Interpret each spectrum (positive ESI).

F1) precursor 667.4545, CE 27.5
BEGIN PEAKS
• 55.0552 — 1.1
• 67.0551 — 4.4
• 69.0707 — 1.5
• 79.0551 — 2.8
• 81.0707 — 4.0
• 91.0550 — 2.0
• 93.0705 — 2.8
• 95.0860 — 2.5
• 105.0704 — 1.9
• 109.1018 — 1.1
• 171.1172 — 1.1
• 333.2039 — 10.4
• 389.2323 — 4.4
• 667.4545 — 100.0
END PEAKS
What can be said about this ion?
Tentative composition C39H64NaO7+.

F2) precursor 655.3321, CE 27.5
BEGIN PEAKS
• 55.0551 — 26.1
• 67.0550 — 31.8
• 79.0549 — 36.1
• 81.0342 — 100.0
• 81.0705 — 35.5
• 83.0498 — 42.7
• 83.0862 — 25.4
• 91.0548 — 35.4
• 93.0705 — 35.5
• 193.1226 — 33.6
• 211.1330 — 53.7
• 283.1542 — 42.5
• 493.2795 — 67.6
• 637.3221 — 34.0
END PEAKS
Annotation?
Main product ions: 493.2795 C27H41O8+, 211.1330 C12H19O3+, 81.0342 C5H5O+. Tentative composition C33H51O13+. (p = 0.81).

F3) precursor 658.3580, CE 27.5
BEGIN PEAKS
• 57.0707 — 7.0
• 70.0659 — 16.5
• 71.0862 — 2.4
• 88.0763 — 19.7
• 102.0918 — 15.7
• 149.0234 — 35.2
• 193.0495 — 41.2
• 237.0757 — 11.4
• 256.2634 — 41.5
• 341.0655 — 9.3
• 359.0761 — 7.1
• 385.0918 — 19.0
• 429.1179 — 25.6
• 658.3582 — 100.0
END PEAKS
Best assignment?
Ranked ion formulas (unconfirmed): C36H52NO10+ (score 0.80, explains 79%). If C36H52NO10+: fragments: 256.2634 C16H34NO+, 193.0495 C10H9O4+, 149.0234 C8H5O3+.

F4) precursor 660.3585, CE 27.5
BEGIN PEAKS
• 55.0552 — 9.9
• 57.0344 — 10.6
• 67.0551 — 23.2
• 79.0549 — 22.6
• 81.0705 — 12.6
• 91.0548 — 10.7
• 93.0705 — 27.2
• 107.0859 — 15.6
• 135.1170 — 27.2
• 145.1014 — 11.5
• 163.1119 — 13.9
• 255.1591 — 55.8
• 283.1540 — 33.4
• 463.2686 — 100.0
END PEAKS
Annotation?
Main product ions: 283.1540 C15H23O5+, 255.1591 C14H23O4+, 93.0705 C7H9+. Likely formula C32H50O13 ([M+NH4]+, ion C32H54NO13+). (p = 0.81).

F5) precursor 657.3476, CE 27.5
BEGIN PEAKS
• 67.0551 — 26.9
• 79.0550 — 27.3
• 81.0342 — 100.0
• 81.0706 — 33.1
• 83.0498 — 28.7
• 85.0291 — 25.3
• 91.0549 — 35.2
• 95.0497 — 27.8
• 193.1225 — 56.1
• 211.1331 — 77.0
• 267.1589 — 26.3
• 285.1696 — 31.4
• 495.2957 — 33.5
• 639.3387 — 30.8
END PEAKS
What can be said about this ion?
Fragment formulas: 211.1331 C12H19O3+, 193.1225 C12H17O2+, 81.0342 C5H5O+. Likely formula C33H52O13 ([M+H]+, ion C33H53O13+). (p = 0.75).

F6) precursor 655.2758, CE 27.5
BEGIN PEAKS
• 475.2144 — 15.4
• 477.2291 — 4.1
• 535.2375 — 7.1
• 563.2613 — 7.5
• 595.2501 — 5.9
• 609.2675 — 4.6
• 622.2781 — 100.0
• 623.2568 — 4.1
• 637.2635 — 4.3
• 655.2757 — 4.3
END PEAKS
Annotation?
Tentative composition C36H39N4O8+.

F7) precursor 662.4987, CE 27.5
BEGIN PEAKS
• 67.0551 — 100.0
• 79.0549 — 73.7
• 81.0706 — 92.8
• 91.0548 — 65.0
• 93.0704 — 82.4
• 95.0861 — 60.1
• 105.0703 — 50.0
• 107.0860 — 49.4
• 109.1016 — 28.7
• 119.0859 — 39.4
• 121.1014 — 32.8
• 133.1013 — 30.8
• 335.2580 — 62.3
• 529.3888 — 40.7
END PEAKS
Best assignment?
Fragment formulas: 93.0704 C7H9+, 81.0706 C6H9+, 79.0549 C6H7+, 67.0551 C5H7+. Tentative composition C39H68NO7+. (p = 0.59).

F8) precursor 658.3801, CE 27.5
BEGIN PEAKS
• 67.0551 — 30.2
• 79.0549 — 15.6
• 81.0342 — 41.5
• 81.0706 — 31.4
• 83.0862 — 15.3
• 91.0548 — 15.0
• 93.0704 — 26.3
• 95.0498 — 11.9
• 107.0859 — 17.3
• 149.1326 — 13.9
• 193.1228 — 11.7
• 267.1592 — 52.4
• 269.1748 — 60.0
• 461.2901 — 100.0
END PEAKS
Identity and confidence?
Main product ions: 461.2901 C27H41O6+, 269.1748 C15H25O4+, 267.1592 C15H23O4+. Tentatively the lipid MGDG 24:5;O2 (C33H52O12, [M+NH4]+). (p = 0.54).

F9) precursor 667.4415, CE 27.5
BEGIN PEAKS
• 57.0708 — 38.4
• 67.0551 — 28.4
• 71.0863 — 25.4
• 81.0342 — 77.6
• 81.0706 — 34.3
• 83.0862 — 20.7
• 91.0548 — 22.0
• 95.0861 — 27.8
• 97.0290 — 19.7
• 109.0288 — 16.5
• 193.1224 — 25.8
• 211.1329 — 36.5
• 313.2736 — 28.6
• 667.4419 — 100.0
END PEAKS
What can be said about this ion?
Low-mass fragments fit 109.0288 C6H5O2+, 97.0290 C5H5O2+, 95.0861 C7H11+, 91.0548 C7H7+. Often a marker: 91.0548 (benzyl or tropylium); isomers are possible.

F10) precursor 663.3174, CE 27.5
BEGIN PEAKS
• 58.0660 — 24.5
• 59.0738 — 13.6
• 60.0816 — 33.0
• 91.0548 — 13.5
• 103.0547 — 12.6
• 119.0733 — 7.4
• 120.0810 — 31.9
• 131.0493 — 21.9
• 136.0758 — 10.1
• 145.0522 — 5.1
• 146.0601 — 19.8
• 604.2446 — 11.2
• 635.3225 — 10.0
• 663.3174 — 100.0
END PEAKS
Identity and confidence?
Precursor loses CO to 635.3225, C3H9N to 604.2446. Low-mass fragments fit 146.0601 C9H8NO+, 136.0758 C8H10NO+, 120.0810 C8H10N+, 103.0547 C8H7+, 91.0548 C7H7+. Often a marker: 136.0758 (tyrosine immonium), 120.0810 (phenylalanine immonium), 91.0548 (benzyl or tropylium); isomers are possible.

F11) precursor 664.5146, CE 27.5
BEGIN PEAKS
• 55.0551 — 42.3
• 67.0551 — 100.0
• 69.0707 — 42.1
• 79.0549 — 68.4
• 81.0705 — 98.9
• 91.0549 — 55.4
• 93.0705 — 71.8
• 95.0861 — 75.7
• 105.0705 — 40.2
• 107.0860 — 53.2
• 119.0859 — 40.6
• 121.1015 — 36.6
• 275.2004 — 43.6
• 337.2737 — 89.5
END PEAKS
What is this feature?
Main product ions: 81.0705 C6H9+, 67.0551 C5H7+. Tentative composition C39H70NO7+.

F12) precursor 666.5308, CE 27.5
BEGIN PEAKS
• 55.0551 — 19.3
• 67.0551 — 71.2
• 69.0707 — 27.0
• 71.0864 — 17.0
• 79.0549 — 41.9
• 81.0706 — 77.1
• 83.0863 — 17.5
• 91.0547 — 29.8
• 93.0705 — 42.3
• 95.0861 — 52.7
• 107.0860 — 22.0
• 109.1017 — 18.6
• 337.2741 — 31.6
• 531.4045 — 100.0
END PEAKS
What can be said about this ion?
Low-mass fragments fit 109.1017 C8H13+, 107.0860 C8H11+, 95.0861 C7H11+, 93.0705 C7H9+, 91.0547 C7H7+. Often a marker: 91.0547 (benzyl or tropylium); isomers are possible.

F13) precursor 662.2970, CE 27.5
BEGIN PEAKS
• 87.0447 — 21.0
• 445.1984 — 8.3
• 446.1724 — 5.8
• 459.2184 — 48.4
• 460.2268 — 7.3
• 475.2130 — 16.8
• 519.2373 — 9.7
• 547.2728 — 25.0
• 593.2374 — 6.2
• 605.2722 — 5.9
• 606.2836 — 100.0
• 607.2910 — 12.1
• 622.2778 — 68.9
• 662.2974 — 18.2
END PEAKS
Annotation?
Precursor loses C8H13NO5 to 459.2184. Low-mass fragments fit 87.0447 C4H7O2+.

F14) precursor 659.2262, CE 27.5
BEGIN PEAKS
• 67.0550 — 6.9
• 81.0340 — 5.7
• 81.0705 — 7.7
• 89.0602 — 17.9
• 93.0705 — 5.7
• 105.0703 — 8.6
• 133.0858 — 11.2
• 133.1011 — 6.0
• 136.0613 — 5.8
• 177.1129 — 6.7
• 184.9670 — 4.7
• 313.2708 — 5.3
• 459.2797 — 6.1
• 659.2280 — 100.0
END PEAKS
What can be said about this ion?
Low-mass fragments fit 133.1011 C10H13+, 133.0858 C6H13O3+, 105.0703 C8H9+, 89.0602 C4H9O2+, 81.0705 C6H9+. Often a marker: 133.0858 (polyethylene glycol unit), 89.0602 (polyethylene glycol unit); isomers are possible.

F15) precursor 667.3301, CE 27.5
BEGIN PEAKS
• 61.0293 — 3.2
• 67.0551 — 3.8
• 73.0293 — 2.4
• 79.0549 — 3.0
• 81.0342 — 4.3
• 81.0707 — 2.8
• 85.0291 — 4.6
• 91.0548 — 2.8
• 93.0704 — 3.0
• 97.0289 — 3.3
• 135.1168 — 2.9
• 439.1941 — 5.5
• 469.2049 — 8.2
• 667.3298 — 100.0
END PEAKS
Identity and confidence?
Peaks explained: 469.2049 C21H34NaO10+, 439.1941 C20H32NaO9+, 97.0289 C5H5O2+, 85.0291 C4H5O2+, 81.0342 C5H5O+, 67.0551 C5H7+. Likely formula C32H52O13 ([M+Na]+, ion C32H52NaO13+). (p = 0.80).

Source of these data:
Source given for the study: Gardenia jasminoides
Instrument: Q Exactive
Study: Reference metabolome of Gardenia jasminoides, several tissues, redundant spectra removed
